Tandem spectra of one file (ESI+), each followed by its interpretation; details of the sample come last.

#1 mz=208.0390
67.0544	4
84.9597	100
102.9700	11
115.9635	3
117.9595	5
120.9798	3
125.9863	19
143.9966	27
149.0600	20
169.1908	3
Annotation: Probably not a sample metabolite as such: calcium adduct ion, CaC7H10N3O2+. (p = 0.80). Elutes at 6.3 min.

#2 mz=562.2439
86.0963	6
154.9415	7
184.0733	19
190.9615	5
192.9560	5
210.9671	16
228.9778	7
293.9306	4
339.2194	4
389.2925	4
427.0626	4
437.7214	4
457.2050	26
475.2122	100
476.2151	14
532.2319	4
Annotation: By mass alone: 86.0963 C5H12N+. Tentative formulas, best first: C27H41NNaO8S+, score 0.09. Elutes at 6.3 min.

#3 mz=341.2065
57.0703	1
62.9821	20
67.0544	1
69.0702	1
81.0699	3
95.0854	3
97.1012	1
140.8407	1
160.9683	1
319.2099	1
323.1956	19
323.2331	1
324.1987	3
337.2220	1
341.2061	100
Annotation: Mass differences fit H2O to 323.1956. By mass alone: 95.0854 C7H11+, 81.0699 C6H9+, 69.0702 C5H9+. Elutes at 6.3 min.

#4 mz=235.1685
57.0703	17	C4H9+
67.0545	1	C5H7+
79.0542	4	C6H7+
81.0698	5	C6H9+
91.0541	5	C7H7+
93.0698	10	C7H9+
95.0854	2	C7H11+
105.0698	2	C8H9+
107.0853	5	C8H11+
117.0698	2	C9H9+
119.0853	4	C9H11+
121.1011	9	C9H13+
133.1007	2	C10H13+
135.1172	2	C10H15+
161.1328	2	C12H17+ (C3H6O2 lost)
179.1064	24	C11H15O2+ (C4H8 lost)
213.0798	2
235.1689	100	C15H23O2+ (precursor)
Annotation: Composition C15H23O2+; not identified further. This scan alone may not settle the call. (p = 0.98). Elutes at 6.3 min.

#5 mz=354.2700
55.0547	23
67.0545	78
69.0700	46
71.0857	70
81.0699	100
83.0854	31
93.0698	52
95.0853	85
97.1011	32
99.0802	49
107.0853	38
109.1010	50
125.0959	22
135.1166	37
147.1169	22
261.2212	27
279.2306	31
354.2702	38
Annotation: Composition C21H37O4+; not identified further. The selected precursor is its M+1 isotope peak. (p = 0.97). Elutes at 6.3 min.

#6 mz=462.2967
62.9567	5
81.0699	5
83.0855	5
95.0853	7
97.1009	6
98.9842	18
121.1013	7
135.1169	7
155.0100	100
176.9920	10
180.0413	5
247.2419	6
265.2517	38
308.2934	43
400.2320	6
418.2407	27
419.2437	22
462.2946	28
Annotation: Tentative formulas, best first: C23H45NO6P+, score 0.62. If right, neutral C23H44NO6P, [M+H]+. Assuming C23H45NO6P+: peaks explained: 308.2934 C20H38NO+, 265.2517 C18H33O+, 247.2419 C18H31+, 180.0413 C5H11NO4P+, 155.0100 C3H8O5P+, 135.1169 C10H15+, 121.1013 C9H13+, 98.9842 H4O4P+, 97.1009 C7H13+, 95.0853 C7H11+, 83.0855 C6H11+, 81.0699 C6H9+. Elutes at 6.3 min.

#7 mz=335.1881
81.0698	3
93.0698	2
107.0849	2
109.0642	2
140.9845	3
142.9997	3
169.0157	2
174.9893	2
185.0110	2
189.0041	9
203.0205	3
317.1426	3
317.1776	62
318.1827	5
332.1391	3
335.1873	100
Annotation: Mass differences fit H2O to 317.1776. By mass alone: 81.0698 C6H9+. Tentative formulas, best first: C16H31O5S+, score 0.09. Elutes at 6.3 min.

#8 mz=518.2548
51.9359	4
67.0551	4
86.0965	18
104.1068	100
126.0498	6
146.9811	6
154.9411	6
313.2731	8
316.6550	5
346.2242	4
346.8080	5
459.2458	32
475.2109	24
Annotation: By mass alone: 104.1068 C5H14NO+, 86.0965 C5H12N+. Commonly read as 104.1068 (choline), 86.0965 (leucine or isoleucine immonium), though other structures fit. Elutes at 6.4 min.

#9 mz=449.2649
57.0339	17	C3H5O+
57.0703	31	C4H9+
67.0546	8	C5H7+
69.0700	7	C5H9+
71.0857	24	C5H11+
81.0699	11	C6H9+
83.0854	10	C6H11+
85.1012	15	C6H13+
95.0853	20	C7H11+
98.9840	38	H4O4P+
109.1009	9	C8H13+
136.9995	79	C3H6O4P+
155.0101	100	C3H8O5P+
193.0257	17	C6H10O5P+
211.0361	15	C6H12O6P+
313.2726	59	C19H37O3+
314.2750	6
449.2649	42	C22H42O7P+ (precursor)
Annotation: Ion formula probably C22H42O7P+. Another ion of the same compound would help confirm this. (p = 0.71). Elutes at 6.4 min.

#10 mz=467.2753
57.0339	5	C3H5O+
57.0703	21	C4H9+
69.0701	7	C5H9+
71.0857	20	C5H11+
81.0699	9	C6H9+
83.0855	9	C6H11+
85.1011	15	C6H13+
95.0854	14	C7H11+
97.1009	5	C7H13+
98.9840	16	H4O4P+
109.1011	9	C8H13+
123.1162	5	C9H15+
155.0100	54	C3H8O5P+
313.2727	100	C19H37O3+
314.2759	11
449.2662	9	C22H42O7P+ (H2O lost)
Annotation: Ion formula probably C22H44O8P+. Likely class: Glycerophospholipids. (p = 0.68). Elutes at 6.4 min.

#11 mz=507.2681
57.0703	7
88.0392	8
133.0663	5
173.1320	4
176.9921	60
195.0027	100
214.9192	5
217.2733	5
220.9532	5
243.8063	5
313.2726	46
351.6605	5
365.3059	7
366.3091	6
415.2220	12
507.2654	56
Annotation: By mass alone: 88.0392 C3H6NO2+, 57.0703 C4H9+. Tentative formulas, best first: C27H40FN2O4S+, score 0.14. Elutes at 6.4 min.

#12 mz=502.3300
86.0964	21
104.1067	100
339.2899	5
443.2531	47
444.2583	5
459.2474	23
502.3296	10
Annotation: By mass alone: 104.1067 C5H14NO+, 86.0964 C5H12N+. Commonly read as 104.1067 (choline), 86.0964 (leucine or isoleucine immonium), though other structures fit. Elutes at 6.4 min.

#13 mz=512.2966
57.0702	14	C4H9+
60.0446	4
71.0857	11	C5H11+
81.0697	4	C6H9+
85.1011	11	C6H13+
88.0392	53	C3H6NO2+
95.0855	10	C7H11+
97.1010	4	C7H13+
98.9840	11	H4O4P+
104.1066	3
106.0497	32	C3H8NO3+
155.0100	34	C3H8O5P+
173.0215	4
184.0731	23	C5H15NO4P+
327.2884	100	C20H39O3+
328.2916	11
340.2827	9
407.2561	12	C20H40O6P+
Annotation: A weak lead: LPS 17:0, C23H46NO9P, [M+H]+. (p = 0.58). Elutes at 6.4 min.

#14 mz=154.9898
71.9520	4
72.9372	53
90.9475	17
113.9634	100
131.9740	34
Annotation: Likely inorganic or metal-containing ion. (p = 0.80). Elutes at 6.4 min.

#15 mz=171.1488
55.0546	6	C4H7+
72.0446	62	C3H6NO+ (C6H13N lost)
72.9373	4
83.0854	19	C6H11+ (C3H8N2O lost)
88.9524	9
89.0708	92	C3H9N2O+ (C6H10 lost)
89.9400	11
90.9476	3
107.9504	4
111.0807	3
125.9607	4
129.0692	3
130.9664	17
131.0010	3
147.9685	5
148.9769	45
149.0117	5
171.1489	100	C9H19N2O+ (precursor)
Annotation: Tentatively 3-Cyclohexyl-1,1-dimethylurea, CN(C)C(=O)NC1CCCCC1 (C9H18N2O, [M+H]+). (p = 0.57). Elutes at 6.4 min.
Structure candidates for C9H18N2O [M+H]+, most likely first: 3-Cyclohexyl-1,1-dimethylurea, CN(C)C(=O)NC1CCCCC1 0.57; something else 0.43

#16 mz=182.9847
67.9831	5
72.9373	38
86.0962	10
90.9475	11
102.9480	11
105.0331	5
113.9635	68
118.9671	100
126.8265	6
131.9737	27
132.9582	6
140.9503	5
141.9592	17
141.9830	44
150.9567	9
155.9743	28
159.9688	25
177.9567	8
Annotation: Likely inorganic or metal-containing ion. (p = 0.80). Elutes at 6.5 min.

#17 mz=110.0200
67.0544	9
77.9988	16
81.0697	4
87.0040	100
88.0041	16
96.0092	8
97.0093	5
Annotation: Probably not a sample metabolite as such: magnesium adduct ion, MgC2H4N3O+. This scan alone may not settle the call. (p = 0.89). Elutes at 6.5 min.

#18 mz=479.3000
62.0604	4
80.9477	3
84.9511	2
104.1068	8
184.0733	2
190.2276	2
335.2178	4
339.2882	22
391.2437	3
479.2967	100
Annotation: By mass alone: 104.1068 C5H14NO+, 62.0604 C2H8NO+. Commonly read as 104.1068 (choline), though other structures fit. Elutes at 6.5 min.

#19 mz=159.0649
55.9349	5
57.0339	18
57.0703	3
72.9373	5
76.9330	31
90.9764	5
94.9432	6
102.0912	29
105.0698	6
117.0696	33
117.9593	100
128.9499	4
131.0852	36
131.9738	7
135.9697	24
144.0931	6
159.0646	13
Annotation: Ion formula probably C7H11O4+. This scan alone may not settle the call. Elutes at 6.5 min.

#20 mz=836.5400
57.0704	6	C4H9+
67.0545	8	C5H7+
81.0700	9	C6H9+
86.0965	11	C5H12N+
91.0543	12	C7H7+
95.0857	7	C7H11+
101.9923	7
184.0730	100	C5H15NO4P+
215.9008	7
286.2236	7
335.2800	8	C18H39O5+
341.8561	9
405.7654	9
410.1975	8
502.3366	8
512.6835	7
651.5347	8	C43H71O4+
670.3907	10
Annotation: Probably PS 40:6, C46H78NO10P, as [M+H]+. (p = 0.80). Elutes at 6.6 min.

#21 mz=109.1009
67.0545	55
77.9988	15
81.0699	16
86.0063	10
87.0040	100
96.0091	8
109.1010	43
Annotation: Composition C8H13+; not identified further. This scan alone may not settle the call. Elutes at 6.6 min.

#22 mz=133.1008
64.9276	5
74.9310	5
89.0018	16
91.0541	69	C7H7+ (C3H6 lost)
92.8997	30
92.9495	4
105.0698	76	C8H9+ (C2H4 lost)
118.9674	4
123.9641	8
133.1011	100	C10H13+ (precursor)
Annotation: C10H13+; most likely C10H14O as [M+H-H2O]+. No structure assigned. This scan alone may not settle the call. (p = 0.89). Elutes at 6.6 min.
Structure candidates for C10H14O [M+H-H2O]+, most likely first: 4-tert-Butylphenol, CC(C)(C)c1ccc(O)cc1 0.12; p-Cymen-8-ol, Cc1ccc(C(C)(C)O)cc1 0.04; Cuminyl alcohol, CC(C)c1ccc(CO)cc1 0.03; something else 0.81

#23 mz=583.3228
57.0702	12	C4H9+
69.0702	4
71.0857	25	C5H11+
81.0337	4	C5H5O+
81.0697	6	C6H9+
83.0856	6	C6H11+
85.1012	10	C6H13+
95.0854	6	C7H11+
97.1010	6	C7H13+
98.9842	23	H4O4P+
109.1007	6	C8H13+
155.0102	100	C3H8O5P+
341.3051	55	C21H41O3+
342.3069	3
456.4460	3
Annotation: Probably LPI 18:0, C27H53O12P, as [M+H-H2O]+. (p = 0.82). Elutes at 6.6 min.

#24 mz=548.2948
57.0340	4
57.0703	6	C4H9+
71.0857	9	C5H11+
86.0960	7	C5H12N+
95.0854	5	C7H11+
104.1072	26	C5H14NO+
110.0210	13	C3H5NNaO2+
119.0190	3
120.9657	39
184.0733	40
189.1724	4
207.9977	100	C3H8NNaO6P+
341.3044	30	C21H41O3+
347.6968	3
461.2642	4
Annotation: Probably LPS 18:0, C24H48NO9P, as [M+Na]+. (p = 0.78). Elutes at 6.6 min.

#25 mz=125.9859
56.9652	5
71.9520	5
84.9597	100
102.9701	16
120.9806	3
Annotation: Probably not a sample metabolite as such: calcium adduct ion, CaC3H4NO2+. (p = 0.65). Elutes at 6.6 min.

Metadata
Source: Mus musculus
MS platform: Q Exactive
Preparation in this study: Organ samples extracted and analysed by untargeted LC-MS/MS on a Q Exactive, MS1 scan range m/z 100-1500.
Sex: female
Study: ABX 3D Mouse Plates 22-28
